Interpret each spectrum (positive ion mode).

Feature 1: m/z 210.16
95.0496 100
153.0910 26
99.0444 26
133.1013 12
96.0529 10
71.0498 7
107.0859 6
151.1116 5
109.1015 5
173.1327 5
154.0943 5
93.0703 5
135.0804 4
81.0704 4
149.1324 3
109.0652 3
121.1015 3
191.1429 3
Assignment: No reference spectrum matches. No confident formula. By mass alone: 151.1116 C10H15O+, 109.1015 C8H13+, 107.0859 C8H11+, 95.0496 C6H7O+, 71.0498 C4H7O+. Elutes at 1.5 min.

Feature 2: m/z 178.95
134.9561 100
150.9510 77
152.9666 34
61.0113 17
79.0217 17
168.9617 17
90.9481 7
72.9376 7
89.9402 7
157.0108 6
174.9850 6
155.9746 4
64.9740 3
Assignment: Reads as inorganic or metal-containing ion. Estimated probability 0.80. Elutes at 1.5 min.

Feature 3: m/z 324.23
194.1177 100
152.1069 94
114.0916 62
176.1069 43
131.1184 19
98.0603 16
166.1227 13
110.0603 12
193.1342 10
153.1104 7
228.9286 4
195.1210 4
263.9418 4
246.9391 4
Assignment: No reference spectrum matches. No confident formula. By mass alone: 166.1227 C10H16NO+, 152.1069 C9H14NO+, 131.1184 C6H15N2O+, 114.0916 C6H12NO+, 98.0603 C5H8NO+. Elutes at 1.5 min.

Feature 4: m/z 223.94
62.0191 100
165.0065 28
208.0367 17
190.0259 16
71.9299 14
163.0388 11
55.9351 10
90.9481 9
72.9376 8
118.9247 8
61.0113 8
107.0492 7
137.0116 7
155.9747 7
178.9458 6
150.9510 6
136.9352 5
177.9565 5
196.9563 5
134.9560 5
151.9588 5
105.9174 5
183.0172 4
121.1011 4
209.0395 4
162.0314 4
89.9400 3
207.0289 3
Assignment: Reads as inorganic or metal-containing ion. A better scan would help confirm this. Estimated probability 0.78. Elutes at 1.5 min.

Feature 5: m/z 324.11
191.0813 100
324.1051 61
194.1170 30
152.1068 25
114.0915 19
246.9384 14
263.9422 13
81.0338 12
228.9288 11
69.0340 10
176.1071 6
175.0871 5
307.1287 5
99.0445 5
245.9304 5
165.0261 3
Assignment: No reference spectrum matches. No confident formula. By mass alone: 152.1068 C9H14NO+, 114.0915 C6H12NO+, 81.0338 C5H5O+, 69.0340 C4H5O+. Elutes at 1.5 min.

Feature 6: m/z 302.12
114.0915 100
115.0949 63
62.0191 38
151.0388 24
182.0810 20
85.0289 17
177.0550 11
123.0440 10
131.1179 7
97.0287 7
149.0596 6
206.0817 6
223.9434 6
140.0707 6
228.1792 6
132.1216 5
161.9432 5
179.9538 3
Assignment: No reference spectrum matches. No confident formula. By mass alone: 140.0707 C7H10NO2+, 123.0440 C7H7O2+, 114.0915 C6H12NO+, 97.0287 C5H5O2+, 85.0289 C4H5O2+. Elutes at 1.5 min.

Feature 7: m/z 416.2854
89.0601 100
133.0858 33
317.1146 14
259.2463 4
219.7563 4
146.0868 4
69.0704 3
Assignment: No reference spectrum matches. No confident formula. By mass alone: 89.0601 C4H9O2+. Elutes at 1.5 min.

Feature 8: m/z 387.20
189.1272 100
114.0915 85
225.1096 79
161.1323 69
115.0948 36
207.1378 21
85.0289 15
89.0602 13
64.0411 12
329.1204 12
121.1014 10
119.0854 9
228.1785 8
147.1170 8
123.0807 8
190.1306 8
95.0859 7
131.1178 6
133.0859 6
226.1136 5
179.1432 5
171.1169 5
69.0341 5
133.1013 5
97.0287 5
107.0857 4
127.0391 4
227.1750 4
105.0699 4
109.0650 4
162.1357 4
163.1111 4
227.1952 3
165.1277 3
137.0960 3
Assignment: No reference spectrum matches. No confident formula. By mass alone: 161.1323 C12H17+, 119.0854 C9H11+, 114.0915 C6H12NO+, 89.0602 C4H9O2+, 85.0289 C4H5O2+. Elutes at 1.6 min.

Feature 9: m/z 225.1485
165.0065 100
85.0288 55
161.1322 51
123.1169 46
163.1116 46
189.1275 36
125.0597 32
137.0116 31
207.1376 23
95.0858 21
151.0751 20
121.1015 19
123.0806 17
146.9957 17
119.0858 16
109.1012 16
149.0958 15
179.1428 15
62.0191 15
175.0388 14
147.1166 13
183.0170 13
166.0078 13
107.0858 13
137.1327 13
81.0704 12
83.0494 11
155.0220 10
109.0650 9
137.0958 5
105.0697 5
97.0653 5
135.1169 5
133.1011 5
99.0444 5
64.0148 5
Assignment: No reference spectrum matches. No confident formula. By mass alone: 163.1116 C11H15O+, 161.1322 C12H17+, 125.0597 C7H9O2+, 123.1169 C9H15+, 85.0288 C4H5O2+. Elutes at 1.6 min.

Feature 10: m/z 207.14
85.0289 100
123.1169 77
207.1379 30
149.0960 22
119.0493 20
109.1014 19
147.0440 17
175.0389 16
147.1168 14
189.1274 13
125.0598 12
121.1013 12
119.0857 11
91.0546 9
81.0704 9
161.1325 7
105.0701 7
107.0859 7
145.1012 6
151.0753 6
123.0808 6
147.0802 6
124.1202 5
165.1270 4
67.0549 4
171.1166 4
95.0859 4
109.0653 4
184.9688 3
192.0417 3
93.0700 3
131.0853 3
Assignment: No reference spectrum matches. No confident formula. By mass alone: 125.0598 C7H9O2+, 123.1169 C9H15+, 119.0857 C9H11+, 109.1014 C8H13+, 85.0289 C4H5O2+. Elutes at 1.6 min.

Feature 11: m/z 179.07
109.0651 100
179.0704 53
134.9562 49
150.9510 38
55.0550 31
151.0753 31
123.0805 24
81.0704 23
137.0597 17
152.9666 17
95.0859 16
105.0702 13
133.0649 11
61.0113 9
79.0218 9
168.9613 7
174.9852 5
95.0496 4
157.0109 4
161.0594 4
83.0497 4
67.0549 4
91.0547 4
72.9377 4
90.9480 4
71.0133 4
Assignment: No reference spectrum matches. No confident formula. By mass alone: 123.0805 C8H11O+, 109.0651 C7H9O+, 105.0702 C8H9+, 95.0859 C7H11+, 81.0704 C6H9+. Elutes at 1.6 min.

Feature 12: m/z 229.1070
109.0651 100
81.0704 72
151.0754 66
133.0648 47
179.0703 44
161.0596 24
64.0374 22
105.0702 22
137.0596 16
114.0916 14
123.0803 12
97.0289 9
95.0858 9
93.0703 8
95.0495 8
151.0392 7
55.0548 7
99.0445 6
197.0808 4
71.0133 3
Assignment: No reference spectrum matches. No confident formula. By mass alone: 123.0803 C8H11O+, 109.0651 C7H9O+, 105.0702 C8H9+, 97.0289 C5H5O2+, 81.0704 C6H9+. Elutes at 1.6 min.

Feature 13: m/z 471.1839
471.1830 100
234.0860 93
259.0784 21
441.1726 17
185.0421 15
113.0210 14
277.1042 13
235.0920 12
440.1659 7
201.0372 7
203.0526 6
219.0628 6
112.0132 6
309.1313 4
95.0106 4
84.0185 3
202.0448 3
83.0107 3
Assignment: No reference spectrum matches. No confident formula. Elutes at 1.6 min.

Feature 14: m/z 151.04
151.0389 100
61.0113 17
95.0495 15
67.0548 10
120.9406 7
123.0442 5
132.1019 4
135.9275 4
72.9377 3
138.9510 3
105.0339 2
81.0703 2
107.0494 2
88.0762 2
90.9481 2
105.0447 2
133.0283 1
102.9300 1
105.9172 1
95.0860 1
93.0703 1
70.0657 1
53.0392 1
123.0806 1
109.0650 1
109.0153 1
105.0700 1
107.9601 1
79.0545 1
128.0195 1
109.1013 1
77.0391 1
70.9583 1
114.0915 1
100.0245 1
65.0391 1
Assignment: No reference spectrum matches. No confident formula. By mass alone: 123.0442 C7H7O2+, 107.0494 C7H7O+, 95.0495 C6H7O+, 88.0762 C4H10NO+. Elutes at 1.6 min.

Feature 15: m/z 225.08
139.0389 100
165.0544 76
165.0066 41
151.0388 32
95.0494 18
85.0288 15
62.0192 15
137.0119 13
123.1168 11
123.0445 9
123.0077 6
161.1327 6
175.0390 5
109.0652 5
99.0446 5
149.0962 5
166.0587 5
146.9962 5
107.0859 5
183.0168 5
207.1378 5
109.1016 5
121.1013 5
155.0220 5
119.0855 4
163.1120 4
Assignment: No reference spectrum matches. No confident formula. By mass alone: 149.0962 C10H13O+, 109.0652 C7H9O+, 95.0494 C6H7O+. Elutes at 1.6 min.

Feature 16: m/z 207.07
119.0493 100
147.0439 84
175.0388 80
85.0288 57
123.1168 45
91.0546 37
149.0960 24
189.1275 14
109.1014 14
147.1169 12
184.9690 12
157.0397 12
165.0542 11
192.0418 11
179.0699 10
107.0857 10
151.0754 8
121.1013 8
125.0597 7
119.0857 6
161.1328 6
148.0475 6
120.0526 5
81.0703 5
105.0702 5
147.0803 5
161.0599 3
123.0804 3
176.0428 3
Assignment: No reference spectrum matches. No confident formula. By mass alone: 119.0857 C9H11+, 109.1014 C8H13+, 91.0546 C7H7+, 85.0288 C4H5O2+, 81.0703 C6H9+. Elutes at 1.6 min.

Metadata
Species: Euphorbiaceae
MS platform: Q-Exactive Plus
Study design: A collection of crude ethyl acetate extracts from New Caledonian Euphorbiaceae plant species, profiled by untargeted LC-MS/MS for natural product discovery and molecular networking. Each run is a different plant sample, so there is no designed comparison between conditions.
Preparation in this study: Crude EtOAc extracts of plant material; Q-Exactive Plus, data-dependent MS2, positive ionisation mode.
Extract: ethyl acetate
Method: Q-Exactive Plus, ddMS2, positive mode
Setting: New Caledonia
Material: plant crude extract
Title: New Caledonian Euphorbiaceae part1
Keywords: euphorbiaceae, new-caledonia
